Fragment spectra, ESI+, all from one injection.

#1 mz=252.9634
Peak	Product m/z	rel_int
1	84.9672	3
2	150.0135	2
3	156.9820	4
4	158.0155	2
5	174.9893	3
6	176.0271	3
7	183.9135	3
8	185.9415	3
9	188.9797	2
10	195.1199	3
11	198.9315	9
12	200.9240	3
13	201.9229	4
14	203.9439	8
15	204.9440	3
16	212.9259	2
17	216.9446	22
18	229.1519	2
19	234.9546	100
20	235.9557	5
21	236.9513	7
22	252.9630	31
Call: Likely inorganic or metal-containing ion. RT = 0.8 min

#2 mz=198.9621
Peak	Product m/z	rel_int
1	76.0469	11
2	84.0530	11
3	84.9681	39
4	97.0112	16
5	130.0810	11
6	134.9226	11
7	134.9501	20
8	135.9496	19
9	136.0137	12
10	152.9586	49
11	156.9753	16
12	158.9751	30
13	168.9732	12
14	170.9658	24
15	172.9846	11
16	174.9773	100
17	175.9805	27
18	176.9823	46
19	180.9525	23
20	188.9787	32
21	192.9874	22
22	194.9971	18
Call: Mass differences fit H2O to 180.9525, CH2O2 to 152.9586. No confident formula. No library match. RT = 0.8 min

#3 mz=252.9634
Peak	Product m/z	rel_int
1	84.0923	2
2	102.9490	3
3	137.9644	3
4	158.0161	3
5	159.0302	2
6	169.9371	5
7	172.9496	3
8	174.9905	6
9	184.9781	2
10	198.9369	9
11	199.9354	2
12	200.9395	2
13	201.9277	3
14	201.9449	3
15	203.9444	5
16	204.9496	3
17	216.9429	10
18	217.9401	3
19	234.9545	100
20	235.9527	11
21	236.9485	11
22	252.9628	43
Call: Likely inorganic or metal-containing ion. RT = 0.8 min

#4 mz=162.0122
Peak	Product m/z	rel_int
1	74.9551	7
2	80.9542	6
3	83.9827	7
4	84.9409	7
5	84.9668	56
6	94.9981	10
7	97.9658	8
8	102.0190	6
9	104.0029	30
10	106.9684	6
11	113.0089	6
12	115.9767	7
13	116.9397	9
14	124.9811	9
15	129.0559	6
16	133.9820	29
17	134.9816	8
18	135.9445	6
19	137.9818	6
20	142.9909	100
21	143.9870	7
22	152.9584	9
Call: Mass differences fit C2H4 to 133.9820. No confident formula. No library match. RT = 0.8 min

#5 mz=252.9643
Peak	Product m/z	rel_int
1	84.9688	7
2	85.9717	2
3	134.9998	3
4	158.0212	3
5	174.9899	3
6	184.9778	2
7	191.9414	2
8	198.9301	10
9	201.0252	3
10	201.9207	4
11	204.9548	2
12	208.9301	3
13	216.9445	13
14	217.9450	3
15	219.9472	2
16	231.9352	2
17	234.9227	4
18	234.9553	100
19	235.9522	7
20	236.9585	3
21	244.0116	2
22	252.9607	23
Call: Likely inorganic or metal-containing ion. RT = 0.8 min

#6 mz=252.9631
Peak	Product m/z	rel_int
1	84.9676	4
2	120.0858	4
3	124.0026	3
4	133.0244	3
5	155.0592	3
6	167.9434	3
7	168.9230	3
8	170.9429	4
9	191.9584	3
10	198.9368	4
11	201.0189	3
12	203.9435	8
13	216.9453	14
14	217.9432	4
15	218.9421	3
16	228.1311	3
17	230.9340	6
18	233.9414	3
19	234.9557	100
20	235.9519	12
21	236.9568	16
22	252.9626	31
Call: Likely inorganic or metal-containing ion. RT = 0.8 min

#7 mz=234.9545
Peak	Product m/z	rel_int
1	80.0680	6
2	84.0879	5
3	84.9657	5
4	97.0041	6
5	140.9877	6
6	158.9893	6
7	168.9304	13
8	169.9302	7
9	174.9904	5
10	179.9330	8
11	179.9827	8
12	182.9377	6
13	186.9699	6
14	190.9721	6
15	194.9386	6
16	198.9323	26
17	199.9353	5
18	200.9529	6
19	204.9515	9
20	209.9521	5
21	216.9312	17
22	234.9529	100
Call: Likely inorganic or metal-containing ion. A better scan would help confirm this. RT = 0.8 min

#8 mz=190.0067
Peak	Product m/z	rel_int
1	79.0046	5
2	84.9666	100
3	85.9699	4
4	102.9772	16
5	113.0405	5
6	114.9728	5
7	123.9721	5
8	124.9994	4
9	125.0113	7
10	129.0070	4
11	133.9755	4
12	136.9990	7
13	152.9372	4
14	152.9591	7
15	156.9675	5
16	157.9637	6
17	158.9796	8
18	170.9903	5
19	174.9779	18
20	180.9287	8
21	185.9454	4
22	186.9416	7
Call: Likely inorganic or metal-containing ion. A better scan would help confirm this. RT = 0.8 min

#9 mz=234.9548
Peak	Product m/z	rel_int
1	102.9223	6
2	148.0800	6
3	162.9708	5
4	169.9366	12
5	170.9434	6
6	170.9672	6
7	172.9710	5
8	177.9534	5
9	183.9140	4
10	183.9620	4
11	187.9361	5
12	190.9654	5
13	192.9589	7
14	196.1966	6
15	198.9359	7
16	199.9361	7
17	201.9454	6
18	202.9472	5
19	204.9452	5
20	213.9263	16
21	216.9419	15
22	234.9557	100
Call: Likely inorganic or metal-containing ion. A better scan would help confirm this. RT = 0.8 min

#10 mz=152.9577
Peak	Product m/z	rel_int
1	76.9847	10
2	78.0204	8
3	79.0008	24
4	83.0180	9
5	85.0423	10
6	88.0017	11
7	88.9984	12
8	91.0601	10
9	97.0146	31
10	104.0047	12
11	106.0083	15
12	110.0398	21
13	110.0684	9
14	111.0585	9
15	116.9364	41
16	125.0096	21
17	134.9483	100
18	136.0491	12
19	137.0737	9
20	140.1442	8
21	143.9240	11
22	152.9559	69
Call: Mass differences fit H2O to 134.9483, 2 H2O to 116.9364. No confident formula. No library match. RT = 0.8 min

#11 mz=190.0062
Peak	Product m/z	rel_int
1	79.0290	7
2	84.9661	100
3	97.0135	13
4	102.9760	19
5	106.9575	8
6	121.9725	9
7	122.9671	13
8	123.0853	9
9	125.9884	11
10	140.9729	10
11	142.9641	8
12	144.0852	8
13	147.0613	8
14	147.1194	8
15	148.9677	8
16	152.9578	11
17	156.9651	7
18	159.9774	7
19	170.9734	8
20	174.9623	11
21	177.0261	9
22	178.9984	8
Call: Likely inorganic or metal-containing ion. A better scan would help confirm this. RT = 0.9 min

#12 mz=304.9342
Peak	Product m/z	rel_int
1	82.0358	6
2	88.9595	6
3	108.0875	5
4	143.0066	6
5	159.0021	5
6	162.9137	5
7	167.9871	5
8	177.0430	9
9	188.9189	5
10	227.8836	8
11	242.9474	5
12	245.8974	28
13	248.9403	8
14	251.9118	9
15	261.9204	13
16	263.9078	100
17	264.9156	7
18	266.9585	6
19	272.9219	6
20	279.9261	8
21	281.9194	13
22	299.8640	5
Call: Likely inorganic or metal-containing ion. A better scan would help confirm this. RT = 0.9 min

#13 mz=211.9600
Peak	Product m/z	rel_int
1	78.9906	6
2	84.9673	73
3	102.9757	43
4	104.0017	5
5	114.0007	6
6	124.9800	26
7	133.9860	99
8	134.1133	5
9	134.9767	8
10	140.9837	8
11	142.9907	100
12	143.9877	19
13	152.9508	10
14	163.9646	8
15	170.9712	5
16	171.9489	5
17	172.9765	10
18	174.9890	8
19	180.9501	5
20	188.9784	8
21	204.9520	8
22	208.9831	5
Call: Likely inorganic or metal-containing ion. RT = 0.9 min

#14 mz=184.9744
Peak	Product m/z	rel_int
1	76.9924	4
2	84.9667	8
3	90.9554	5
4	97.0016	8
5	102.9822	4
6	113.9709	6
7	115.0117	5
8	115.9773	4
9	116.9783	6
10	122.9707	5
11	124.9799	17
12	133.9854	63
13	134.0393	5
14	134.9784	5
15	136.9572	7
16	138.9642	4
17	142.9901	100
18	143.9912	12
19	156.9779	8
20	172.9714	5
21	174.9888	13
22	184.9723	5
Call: Likely inorganic or metal-containing ion. RT = 0.9 min

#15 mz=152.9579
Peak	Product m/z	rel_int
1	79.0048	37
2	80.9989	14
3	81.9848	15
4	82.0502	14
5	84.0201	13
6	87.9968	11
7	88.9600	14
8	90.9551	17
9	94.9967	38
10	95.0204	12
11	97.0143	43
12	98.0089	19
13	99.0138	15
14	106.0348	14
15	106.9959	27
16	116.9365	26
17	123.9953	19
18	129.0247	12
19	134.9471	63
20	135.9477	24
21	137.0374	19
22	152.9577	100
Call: Mass differences fit H2O to 134.9471, 2 H2O to 116.9365. No confident formula. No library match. RT = 0.9 min

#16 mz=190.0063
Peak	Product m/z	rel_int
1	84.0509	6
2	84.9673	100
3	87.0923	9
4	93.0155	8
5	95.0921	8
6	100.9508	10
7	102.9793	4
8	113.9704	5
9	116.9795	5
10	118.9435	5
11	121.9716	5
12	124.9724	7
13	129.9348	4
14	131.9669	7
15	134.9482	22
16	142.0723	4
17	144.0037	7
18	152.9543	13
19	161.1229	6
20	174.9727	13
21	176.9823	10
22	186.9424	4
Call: Likely inorganic or metal-containing ion. A better scan would help confirm this. RT = 0.9 min

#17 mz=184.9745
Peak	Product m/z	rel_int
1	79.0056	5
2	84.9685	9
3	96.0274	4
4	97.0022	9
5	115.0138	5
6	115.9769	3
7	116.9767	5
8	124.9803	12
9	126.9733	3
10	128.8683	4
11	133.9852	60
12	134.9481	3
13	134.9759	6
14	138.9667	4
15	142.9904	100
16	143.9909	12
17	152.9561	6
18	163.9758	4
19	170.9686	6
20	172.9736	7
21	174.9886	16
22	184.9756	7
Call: Likely inorganic or metal-containing ion. RT = 0.9 min

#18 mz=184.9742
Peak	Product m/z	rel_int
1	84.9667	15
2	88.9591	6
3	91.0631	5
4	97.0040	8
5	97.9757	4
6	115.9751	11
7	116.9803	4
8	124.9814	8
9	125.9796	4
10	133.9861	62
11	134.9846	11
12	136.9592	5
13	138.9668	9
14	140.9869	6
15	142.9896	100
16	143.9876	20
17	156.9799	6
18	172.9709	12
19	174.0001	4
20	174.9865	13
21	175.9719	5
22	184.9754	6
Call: Likely inorganic or metal-containing ion. RT = 0.9 min

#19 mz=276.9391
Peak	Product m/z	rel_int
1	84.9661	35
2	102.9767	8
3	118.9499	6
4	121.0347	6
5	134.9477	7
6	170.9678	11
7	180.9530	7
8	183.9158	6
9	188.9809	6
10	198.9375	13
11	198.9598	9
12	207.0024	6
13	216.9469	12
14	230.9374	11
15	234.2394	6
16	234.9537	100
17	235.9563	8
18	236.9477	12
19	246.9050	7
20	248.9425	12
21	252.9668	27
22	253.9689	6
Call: Likely inorganic or metal-containing ion. A better scan would help confirm this. RT = 0.9 min

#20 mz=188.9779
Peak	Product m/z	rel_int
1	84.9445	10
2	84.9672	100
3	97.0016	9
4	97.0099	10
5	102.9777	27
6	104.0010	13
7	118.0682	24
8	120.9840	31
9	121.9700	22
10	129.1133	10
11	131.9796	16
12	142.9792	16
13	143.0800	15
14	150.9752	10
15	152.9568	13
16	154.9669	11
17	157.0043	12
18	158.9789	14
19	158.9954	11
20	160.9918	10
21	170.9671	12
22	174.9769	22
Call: Mass differences fit H2O to 170.9671, 2 H2O to 152.9568, C3H2O3 to 102.9777. No confident formula. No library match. RT = 0.9 min

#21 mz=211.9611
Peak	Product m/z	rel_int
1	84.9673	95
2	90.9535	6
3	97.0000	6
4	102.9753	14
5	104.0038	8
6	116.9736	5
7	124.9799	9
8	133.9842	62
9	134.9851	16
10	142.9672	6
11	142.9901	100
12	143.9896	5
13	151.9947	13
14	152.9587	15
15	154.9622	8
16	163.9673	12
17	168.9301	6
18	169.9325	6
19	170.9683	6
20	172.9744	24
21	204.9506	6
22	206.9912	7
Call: Likely inorganic or metal-containing ion. RT = 0.9 min

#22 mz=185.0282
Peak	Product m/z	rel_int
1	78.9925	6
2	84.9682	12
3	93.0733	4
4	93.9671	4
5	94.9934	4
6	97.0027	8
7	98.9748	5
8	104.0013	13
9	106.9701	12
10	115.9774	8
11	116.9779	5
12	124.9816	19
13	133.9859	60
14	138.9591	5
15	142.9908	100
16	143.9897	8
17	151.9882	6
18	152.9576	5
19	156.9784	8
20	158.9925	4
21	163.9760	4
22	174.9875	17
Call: Likely inorganic or metal-containing ion. RT = 0.9 min

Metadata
Sample origin: Mus musculus
MS platform: impact
Material: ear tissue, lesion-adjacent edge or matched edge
Extract: organic (dichloromethane:methanol 3:1)
Treatment: uninfected control
Time: 8 weeks post-infection
Title: Leishmania major ear infection Apr 2017
Keywords: cutaneous leishmaniasis, ear
